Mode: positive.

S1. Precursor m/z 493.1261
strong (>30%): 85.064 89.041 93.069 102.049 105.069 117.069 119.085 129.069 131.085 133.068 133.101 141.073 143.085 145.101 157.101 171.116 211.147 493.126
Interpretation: By mass alone: 171.116 C13H15+, 157.101 C12H13+, 145.101 C11H13+, 143.085 C11H11+, 133.101 C10H13+, 131.085 C10H11+, 129.069 C10H9+, 119.085 C9H11+, 117.069 C9H9+, 105.069 C8H9+, 93.069 C7H9+, 85.064 C5H9O+. Candidate ion formulas, none certain: C22H25N2O9S+ (score 0.08, explains 100%). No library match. It comes off at 7.5 min.

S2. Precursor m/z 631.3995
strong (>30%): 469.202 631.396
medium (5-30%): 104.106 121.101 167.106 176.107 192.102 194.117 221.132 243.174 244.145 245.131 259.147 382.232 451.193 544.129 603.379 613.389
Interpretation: By mass alone: 167.106 C10H15O2+, 121.101 C9H13+, 104.106 C5H14NO+. No formula scored well. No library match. It comes off at 7.6 min.

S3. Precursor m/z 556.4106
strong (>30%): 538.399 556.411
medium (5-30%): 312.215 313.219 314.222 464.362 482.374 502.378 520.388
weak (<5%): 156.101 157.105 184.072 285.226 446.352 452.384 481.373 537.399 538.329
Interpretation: Ion formula probably C33H54N3O4+. It comes off at 7.4 min.
Peaks:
156.101 C8H14NO2+
184.072 C9H12O4+•
312.215 C17H30NO4+
314.222 C21H30O2+•
464.362 C30H46N3O+ (loss of C3H8O3)
482.374 C32H50O3+•
502.378 C33H48N3O+ (loss of 3 H2O)
520.388 C33H50N3O2+ (loss of 2 H2O)
538.399 C33H52N3O3+ (loss of H2O)
556.411 C33H54N3O4+ (precursor)

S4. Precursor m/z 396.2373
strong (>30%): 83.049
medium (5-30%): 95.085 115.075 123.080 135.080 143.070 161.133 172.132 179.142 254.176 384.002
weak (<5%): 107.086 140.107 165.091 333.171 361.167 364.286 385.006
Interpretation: Ion formula probably C21H34NO6+. It comes off at 7.4 min.
Peaks:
83.049 C5H7O+
95.085 C7H11+
115.075 C6H11O2+
123.080 C8H11O+
135.080 C9H11O+
140.107 C8H14NO+
143.070 C7H11O3+
172.132 C9H18NO2+
179.142 C12H19O+

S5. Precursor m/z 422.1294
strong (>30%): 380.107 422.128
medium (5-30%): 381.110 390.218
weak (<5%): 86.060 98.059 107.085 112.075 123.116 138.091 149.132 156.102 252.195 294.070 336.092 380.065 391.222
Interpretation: By mass alone: 149.132 C11H17+, 138.091 C8H12NO+. No formula scored well. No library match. It comes off at 7.3 min.

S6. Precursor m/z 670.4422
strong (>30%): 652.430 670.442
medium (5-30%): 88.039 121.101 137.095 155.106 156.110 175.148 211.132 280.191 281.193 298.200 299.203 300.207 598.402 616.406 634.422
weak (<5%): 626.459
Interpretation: Losses from the precursor: H2O to 652.430. By mass alone: 155.106 C9H15O2+, 137.095 C9H13O+, 121.101 C9H13+, 88.039 C3H6NO2+. No formula scored well. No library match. It comes off at 7.3 min.

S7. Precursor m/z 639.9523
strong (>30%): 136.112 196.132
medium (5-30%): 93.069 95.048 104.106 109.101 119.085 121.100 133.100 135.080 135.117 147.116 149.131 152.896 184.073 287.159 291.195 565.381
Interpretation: By mass alone: 149.131 C11H17+, 147.116 C11H15+, 136.112 C9H14N+, 135.117 C10H15+, 133.100 C10H13+, 119.085 C9H11+, 109.101 C8H13+, 104.106 C5H14NO+, 95.048 C6H7O+, 93.069 C7H9+. No formula scored well. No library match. It comes off at 7.6 min.

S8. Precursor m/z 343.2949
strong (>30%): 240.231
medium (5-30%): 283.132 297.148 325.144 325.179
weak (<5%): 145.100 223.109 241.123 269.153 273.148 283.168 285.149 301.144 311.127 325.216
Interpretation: The ion is C19H39N2O3+. Likely class: Carboxylic acids and derivatives. This scan alone may not settle the call. It comes off at 7.6 min.
Peaks:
240.231 C15H30NO+ (loss of C4H9NO2)

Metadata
Source given for the study: environmental samples
Mass spectrometer: LTQ Orbitrap Elite
Preparation in this study: Seawater dissolved organic matter extracted by PPL solid-phase extraction; DDA LC-MS/MS in positive mode on an LTQ Orbitrap Elite.
Method: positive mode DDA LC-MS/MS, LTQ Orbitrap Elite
Setting: coastal pier, diel sampling
Material: seawater dissolved organic matter
Extract: PPL solid-phase extraction
Title: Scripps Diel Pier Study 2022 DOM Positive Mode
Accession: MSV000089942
